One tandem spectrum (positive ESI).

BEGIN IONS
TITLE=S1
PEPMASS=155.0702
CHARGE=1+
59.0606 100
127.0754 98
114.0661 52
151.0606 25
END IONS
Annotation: Losses from the precursor: CO to 127.0754. Tentative composition C8H11O3+. This scan alone may not settle the call. The spectrum may be mixed. Elutes at 2.7 min. Collision energy 40.

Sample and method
Sample origin: Mus musculus
Mass spectrometer: Thermo Q Exactive Plus Orbitrap
Study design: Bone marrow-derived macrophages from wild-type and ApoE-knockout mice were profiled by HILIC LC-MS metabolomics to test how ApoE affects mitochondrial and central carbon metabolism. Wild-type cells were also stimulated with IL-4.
Material: bone marrow-derived macrophages
Treatment: untreated
Genotype: ApoE knockout
Run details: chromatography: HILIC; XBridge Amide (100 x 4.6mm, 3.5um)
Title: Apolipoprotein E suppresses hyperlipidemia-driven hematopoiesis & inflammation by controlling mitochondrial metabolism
